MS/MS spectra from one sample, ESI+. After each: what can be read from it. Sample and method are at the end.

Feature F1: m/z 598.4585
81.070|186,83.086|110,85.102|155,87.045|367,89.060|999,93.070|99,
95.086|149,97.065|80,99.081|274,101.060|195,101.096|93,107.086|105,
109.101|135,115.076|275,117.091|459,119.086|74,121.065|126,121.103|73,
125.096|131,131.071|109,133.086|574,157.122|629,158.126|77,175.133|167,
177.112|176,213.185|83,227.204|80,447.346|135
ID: Low-mass fragments fit 131.071 C6H11O3+, 125.096 C8H13O+, 121.065 C8H9O+, 119.086 C9H11+, 117.091 C6H13O2+, 115.076 C6H11O2+, 109.101 C8H13+, 107.086 C8H11+, 101.096 C6H13O+, 101.060 C5H9O2+, 99.081 C6H11O+, 97.065 C6H9O+, 95.086 C7H11+, 93.070 C7H9+, 89.060 C4H9O2+, 87.045 C4H7O2+, 85.102 C6H13+, 83.086 C6H11+, 81.070 C6H9+. Possible markers: 89.060 (polyethylene glycol unit). Retention 5.2 min.

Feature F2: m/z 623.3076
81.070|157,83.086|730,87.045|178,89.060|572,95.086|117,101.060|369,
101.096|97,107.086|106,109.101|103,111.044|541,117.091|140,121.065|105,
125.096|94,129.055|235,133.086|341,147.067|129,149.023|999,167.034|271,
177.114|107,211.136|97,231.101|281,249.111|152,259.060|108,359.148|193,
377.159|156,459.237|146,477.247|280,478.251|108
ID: Low-mass fragments fit 117.091 C6H13O2+, 111.044 C6H7O2+, 109.101 C8H13+, 107.086 C8H11+, 101.096 C6H13O+, 101.060 C5H9O2+, 95.086 C7H11+, 89.060 C4H9O2+, 87.045 C4H7O2+, 83.086 C6H11+, 81.070 C6H9+. Possible markers: 89.060 (polyethylene glycol unit). Candidate ion formulas, none certain: C32H47O12+ (93% of fragment height). Retention 5.2 min.

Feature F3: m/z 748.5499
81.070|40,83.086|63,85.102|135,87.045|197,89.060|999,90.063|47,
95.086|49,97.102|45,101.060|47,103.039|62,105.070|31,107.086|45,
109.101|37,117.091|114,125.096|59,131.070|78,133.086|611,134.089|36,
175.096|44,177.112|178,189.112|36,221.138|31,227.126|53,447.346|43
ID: Low-mass fragments fit 131.070 C6H11O3+, 125.096 C8H13O+, 117.091 C6H13O2+, 103.039 C4H7O3+, 89.060 C4H9O2+, 87.045 C4H7O2+, 85.102 C6H13+, 83.086 C6H11+. Possible markers: 89.060 (polyethylene glycol unit). Candidate ion formulas, none certain: C40H79NO9P+ (93% of fragment height). Retention 5.2 min.

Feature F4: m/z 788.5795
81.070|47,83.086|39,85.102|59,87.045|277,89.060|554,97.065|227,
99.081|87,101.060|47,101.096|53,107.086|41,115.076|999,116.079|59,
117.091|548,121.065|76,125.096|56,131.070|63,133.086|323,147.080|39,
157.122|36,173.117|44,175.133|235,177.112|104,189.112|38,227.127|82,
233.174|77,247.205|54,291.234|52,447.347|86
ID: Low-mass fragments fit 131.070 C6H11O3+, 125.096 C8H13O+, 121.065 C8H9O+, 117.091 C6H13O2+, 115.076 C6H11O2+, 101.096 C6H13O+, 99.081 C6H11O+, 97.065 C6H9O+, 89.060 C4H9O2+, 87.045 C4H7O2+, 85.102 C6H13+. Possible markers: 89.060 (polyethylene glycol unit). Retention 5.2 min.

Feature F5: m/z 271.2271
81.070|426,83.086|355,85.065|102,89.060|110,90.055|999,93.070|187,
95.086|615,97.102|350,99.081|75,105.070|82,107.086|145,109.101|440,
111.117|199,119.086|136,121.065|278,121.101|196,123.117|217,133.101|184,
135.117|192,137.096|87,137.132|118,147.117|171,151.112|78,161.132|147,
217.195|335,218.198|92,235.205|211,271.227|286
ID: C16H31O3+; most likely C16H30O3 as [M+H]+. No structure assigned. Retention 5.2 min.
Annotated peaks: 81.070 C6H9+; 83.086 C6H11+; 85.065 C5H9O+; 93.070 C7H9+; 95.086 C7H11+; 97.102 C7H13+; 99.081 C6H11O+; 105.070 C8H9+; 107.086 C8H11+; 109.101 C8H13+; 111.117 C8H15+; 119.086 C9H11+; 121.065 C8H9O+; 121.101 C9H13+; 123.117 C9H15+; 135.117 C10H15+; 137.096 C9H13O+; 137.132 C10H17+; 147.117 C11H15+; 217.195 C16H25+ (3 H2O lost); 235.205 C16H27O+ (2 H2O lost); 271.227 precursor

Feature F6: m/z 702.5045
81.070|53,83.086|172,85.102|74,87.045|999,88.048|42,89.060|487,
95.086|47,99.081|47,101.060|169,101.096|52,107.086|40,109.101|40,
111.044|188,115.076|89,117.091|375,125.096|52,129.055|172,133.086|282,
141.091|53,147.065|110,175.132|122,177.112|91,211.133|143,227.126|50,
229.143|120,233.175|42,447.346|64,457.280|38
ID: Candidate ion formulas, none certain: C38H73NO8P+ (100% of fragment height). The first would be C38H72NO8P as [M+H]+. Under C38H73NO8P+: fragment formulas: 447.346 C28H47O4+, 233.175 C12H25O4+, 229.143 C12H21O4+, 211.133 C12H19O3+, 175.132 C9H19O3+, 147.065 C6H11O4+, 141.091 C8H13O2+, 129.055 C6H9O3+, 125.096 C8H13O+, 117.091 C6H13O2+, 115.076 C6H11O2+, 111.044 C6H7O2+, 107.086 C8H11+, 101.096 C6H13O+, 101.060 C5H9O2+, 99.081 C6H11O+, 95.086 C7H11+, 87.045 C4H7O2+, 85.102 C6H13+, 83.086 C6H11+, 81.070 C6H9+. Retention 5.2 min.

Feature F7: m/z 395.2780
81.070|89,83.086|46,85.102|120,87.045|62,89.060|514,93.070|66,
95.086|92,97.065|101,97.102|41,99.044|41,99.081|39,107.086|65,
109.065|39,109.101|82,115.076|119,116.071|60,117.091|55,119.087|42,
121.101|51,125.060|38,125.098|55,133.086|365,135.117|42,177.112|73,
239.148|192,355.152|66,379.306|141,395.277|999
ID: Ion formula probably C21H40NaO5+. Retention 5.2 min.
Annotated peaks: 81.070 C6H9+; 83.086 C6H11+; 85.102 C6H13+; 87.045 C4H7O2+; 93.070 C7H9+; 95.086 C7H11+; 97.065 C6H9O+; 97.102 C7H13+; 99.044 C5H7O2+; 99.081 C6H11O+; 107.086 C8H11+; 109.065 C7H9O+; 109.101 C8H13+; 115.076 C6H11O2+; 117.091 C6H13O2+; 121.101 C9H13+; 125.060 C7H9O2+; 135.117 C10H15+; 395.277 precursor

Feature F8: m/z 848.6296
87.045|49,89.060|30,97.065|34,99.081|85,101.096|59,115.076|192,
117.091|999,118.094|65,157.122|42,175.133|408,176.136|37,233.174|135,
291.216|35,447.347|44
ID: [M+NH4]+ of C42H86O15, probably CC(O)COC(C)COC(C)COC(C)COC(C)COC(C)COC(C)COC(C)COC(C)COC(C)COC(C)COC(C)COC(C)COC(C)CO. Likely class: Organooxygen compounds. Retention 5.2 min.
Possible structures for C42H86O15 [M+NH4]+ (probability): CC(O)COC(C)COC(C)COC(C)COC(C)COC(C)COC(C)COC(C)COC(C)COC(C)COC(C)COC(C)COC(C)COC(C)CO 78%; something else 22%
Annotated peaks: 87.045 C4H7O2+; 99.081 C6H11O+; 101.096 C6H13O+; 115.076 C6H11O2+; 117.091 C6H13O2+; 157.122 C9H17O2+; 175.133 C9H19O3+; 233.174 C12H25O4+; 447.347 C28H47O4+

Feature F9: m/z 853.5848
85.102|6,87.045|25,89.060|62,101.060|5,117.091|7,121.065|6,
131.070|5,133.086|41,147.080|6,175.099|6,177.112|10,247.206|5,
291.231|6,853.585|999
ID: Tentatively CC(O)COC(C)COC(C)COC(C)COC(C)COC(C)COC(C)COC(C)COC(C)COC(C)COC(C)COC(C)COC(C)COC(C)CO (C42H86O15, [M+Na]+). This ion alone may not settle the call. Retention 5.3 min.
Annotated peaks: 85.102 C6H13+; 87.045 C4H7O2+; 89.060 C4H9O2+; 101.060 C5H9O2+; 117.091 C6H13O2+; 121.065 C8H9O+; 131.070 C6H11O3+; 147.080 C10H11O+; 177.112 C8H17O4+; 247.206 C17H27O+; 291.231 C19H31O2+; 853.585 precursor

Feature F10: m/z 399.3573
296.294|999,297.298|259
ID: [M+H]+ of C23H46N2O3; probably pendecamaine, CCCCCCCCCCCCCCCC(=O)NCCC[N+](C)(C)CC(=O)[O-] or a near isomer. Retention 5.2 min.
Possible structures for C23H46N2O3 [M+H]+ (probability): pendecamaine, CCCCCCCCCCCCCCCC(=O)NCCC[N+](C)(C)CC(=O)[O-] 80%; something else 20%
Annotated peaks: 296.294 C19H38NO+

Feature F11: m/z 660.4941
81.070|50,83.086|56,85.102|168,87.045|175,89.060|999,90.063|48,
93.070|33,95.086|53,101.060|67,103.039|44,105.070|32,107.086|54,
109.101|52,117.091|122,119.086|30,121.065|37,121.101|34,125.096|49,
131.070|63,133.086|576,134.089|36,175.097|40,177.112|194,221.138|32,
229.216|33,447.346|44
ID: Low-mass fragments fit 131.070 C6H11O3+, 117.091 C6H13O2+, 109.101 C8H13+, 107.086 C8H11+, 101.060 C5H9O2+, 95.086 C7H11+, 89.060 C4H9O2+, 87.045 C4H7O2+, 85.102 C6H13+, 83.086 C6H11+, 81.070 C6H9+. Possible markers: 89.060 (polyethylene glycol unit). Retention 5.2 min.

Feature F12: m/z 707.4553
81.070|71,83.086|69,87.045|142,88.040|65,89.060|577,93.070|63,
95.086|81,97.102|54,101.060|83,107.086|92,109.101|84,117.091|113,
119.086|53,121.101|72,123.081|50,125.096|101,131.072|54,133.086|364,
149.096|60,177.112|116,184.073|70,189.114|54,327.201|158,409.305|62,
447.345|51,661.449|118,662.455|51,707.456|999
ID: Precursor loses CH2O2 to 661.449. Low-mass fragments fit 125.096 C8H13O+, 123.081 C8H11O+, 121.101 C9H13+, 119.086 C9H11+, 117.091 C6H13O2+, 109.101 C8H13+, 107.086 C8H11+, 101.060 C5H9O2+, 97.102 C7H13+, 95.086 C7H11+, 93.070 C7H9+, 89.060 C4H9O2+, 88.040 C3H6NO2+, 87.045 C4H7O2+, 83.086 C6H11+, 81.070 C6H9+. Possible markers: 89.060 (polyethylene glycol unit). Retention 5.2 min.

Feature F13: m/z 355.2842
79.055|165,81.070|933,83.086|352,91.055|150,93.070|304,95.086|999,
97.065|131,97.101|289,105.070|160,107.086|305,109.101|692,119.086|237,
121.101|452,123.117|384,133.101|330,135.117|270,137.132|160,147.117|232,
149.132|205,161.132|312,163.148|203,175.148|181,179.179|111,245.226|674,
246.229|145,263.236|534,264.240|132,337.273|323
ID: C21H39O4+; most likely C21H38O4 as [M+H]+. No structure assigned. Retention 5.2 min.
Annotated peaks: 79.055 C6H7+; 81.070 C6H9+; 83.086 C6H11+; 91.055 C7H7+; 93.070 C7H9+; 95.086 C7H11+; 97.065 C6H9O+; 97.101 C7H13+; 105.070 C8H9+; 107.086 C8H11+; 109.101 C8H13+; 119.086 C9H11+; 121.101 C9H13+; 123.117 C9H15+; 135.117 C10H15+; 137.132 C10H17+; 147.117 C11H15+; 149.132 C11H17+; 161.132 C12H17+; 163.148 C12H19+; 175.148 C13H19+; 179.179 C13H23+; 245.226 C18H29+; 263.236 C18H31O+ (C3H8O3 lost); 337.273 C21H37O3+ (H2O lost)

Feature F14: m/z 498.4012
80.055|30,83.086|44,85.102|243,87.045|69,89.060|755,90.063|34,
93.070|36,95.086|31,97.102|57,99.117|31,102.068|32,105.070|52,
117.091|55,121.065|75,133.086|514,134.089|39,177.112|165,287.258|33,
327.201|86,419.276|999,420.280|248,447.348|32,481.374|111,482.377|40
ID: Ion formula probably C25H56NO8+. Retention 5.3 min.
Annotated peaks: 83.086 C6H11+; 85.102 C6H13+; 87.045 C4H7O2+; 89.060 C4H9O2+; 97.102 C7H13+; 105.070 C8H9+; 117.091 C6H13O2+; 121.065 C8H9O+; 177.112 C8H17O4+; 327.201 C14H31O8+; 481.374 C25H53O8+ (NH3 lost)

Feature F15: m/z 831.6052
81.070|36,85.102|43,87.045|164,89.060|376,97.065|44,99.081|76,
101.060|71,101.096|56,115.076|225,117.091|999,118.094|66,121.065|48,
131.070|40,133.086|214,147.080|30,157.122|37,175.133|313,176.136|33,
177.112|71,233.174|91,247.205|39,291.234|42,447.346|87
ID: Tentatively CC(O)COC(C)COC(C)COC(C)COC(C)COC(C)COC(C)COC(C)COC(C)COC(C)COC(C)COC(C)COC(C)COC(C)CO (C42H86O15, [M+H]+). Likely class: Organooxygen compounds. This scan alone may not settle the call. Retention 5.3 min.
Possible structures for C42H86O15 [M+H]+ (probability): CC(O)COC(C)COC(C)COC(C)COC(C)COC(C)COC(C)COC(C)COC(C)COC(C)COC(C)COC(C)COC(C)COC(C)CO 68%; OCCCOCCCOCCCOCCCOCCCOCCCOCCCOCCCOCCCOCCCOCCCOCCCOCCCOCCCO 3%; something else 29%
Annotated peaks: 85.102 C6H13+; 87.045 C4H7O2+; 89.060 C4H9O2+; 97.065 C6H9O+; 99.081 C6H11O+; 101.060 C5H9O2+; 101.096 C6H13O+; 115.076 C6H11O2+; 117.091 C6H13O2+; 121.065 C8H9O+; 175.133 C9H19O3+; 177.112 C8H17O4+; 233.174 C12H25O4+; 447.346 C28H47O4+

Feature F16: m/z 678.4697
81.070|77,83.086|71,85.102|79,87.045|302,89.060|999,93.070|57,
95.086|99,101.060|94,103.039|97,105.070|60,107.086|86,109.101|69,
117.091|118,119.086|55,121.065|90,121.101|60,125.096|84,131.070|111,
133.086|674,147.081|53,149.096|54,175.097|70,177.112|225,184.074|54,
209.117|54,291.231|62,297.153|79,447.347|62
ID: Candidate ion formulas, none certain: C35H69NO9P+ (100% of fragment height). The first would be C35H68NO9P as [M+H]+. Under C35H69NO9P+: fragment formulas: 291.231 C19H31O2+, 209.117 C12H17O3+, 184.074 C5H15NO4P+, 175.097 C8H15O4+, 149.096 C10H13O+, 147.081 C10H11O+, 131.070 C6H11O3+, 125.096 C8H13O+, 121.101 C9H13+, 121.065 C8H9O+, 119.086 C9H11+, 117.091 C6H13O2+, 109.101 C8H13+, 107.086 C8H11+, 105.070 C8H9+, 103.039 C4H7O3+, 101.060 C5H9O2+, 95.086 C7H11+, 93.070 C7H9+, 87.045 C4H7O2+, 85.102 C6H13+, 83.086 C6H11+, 81.070 C6H9+. Retention 5.2 min.

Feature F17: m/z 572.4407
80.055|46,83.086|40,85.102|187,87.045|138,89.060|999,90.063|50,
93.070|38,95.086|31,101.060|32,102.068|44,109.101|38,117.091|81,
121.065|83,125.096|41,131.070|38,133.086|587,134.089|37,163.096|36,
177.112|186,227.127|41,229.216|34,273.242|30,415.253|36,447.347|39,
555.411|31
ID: Low-mass fragments fit 121.065 C8H9O+, 117.091 C6H13O2+, 89.060 C4H9O2+, 87.045 C4H7O2+, 85.102 C6H13+. Possible markers: 89.060 (polyethylene glycol unit). Retention 5.2 min.

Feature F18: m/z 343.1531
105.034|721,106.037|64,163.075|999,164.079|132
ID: Tentatively Di(propylene glycol) dibenzoate, CC(COCC(C)OC(=O)c1ccccc1)OC(=O)c1ccccc1 (C20H22O5, [M+H]+). Retention 5.3 min.
Possible structures for C20H22O5 [M+H]+ (probability): Di(propylene glycol) dibenzoate, CC(COCC(C)OC(=O)c1ccccc1)OC(=O)c1ccccc1 61%; 2-(2-benzoyloxypropoxy)propyl benzoate, CC(COC(=O)c1ccccc1)OCC(C)OC(=O)c1ccccc1 11%; 3-(3-benzoyloxypropoxy)propyl benzoate, O=C(OCCCOCCCOC(=O)c1ccccc1)c1ccccc1 10%; 2-(1-benzoyloxypropan-2-yloxy)propyl benzoate, CC(COC(=O)c1ccccc1)OC(C)COC(=O)c1ccccc1 9%; something else 9%
Annotated peaks: 105.034 C7H5O+; 163.075 C10H11O2+

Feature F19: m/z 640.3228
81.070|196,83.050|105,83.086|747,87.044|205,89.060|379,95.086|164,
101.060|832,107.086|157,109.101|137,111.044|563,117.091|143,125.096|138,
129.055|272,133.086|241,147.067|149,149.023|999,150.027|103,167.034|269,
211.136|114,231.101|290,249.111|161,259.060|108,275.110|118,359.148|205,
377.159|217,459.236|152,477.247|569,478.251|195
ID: Low-mass fragments fit 125.096 C8H13O+, 117.091 C6H13O2+, 111.044 C6H7O2+, 109.101 C8H13+, 107.086 C8H11+, 101.060 C5H9O2+, 95.086 C7H11+, 89.060 C4H9O2+, 87.044 C4H7O2+, 83.086 C6H11+, 83.050 C5H7O+, 81.070 C6H9+. Possible markers: 89.060 (polyethylene glycol unit). Candidate ion formulas, none certain: C32H51NO10P+ (97% of fragment height). Retention 5.2 min.

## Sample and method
Organism: Homo sapiens
Acquired on: Q Exactive
Study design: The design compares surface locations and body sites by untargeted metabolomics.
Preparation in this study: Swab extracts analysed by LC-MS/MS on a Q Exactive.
Material: skin swab
Study: MS Human habitat Group 3
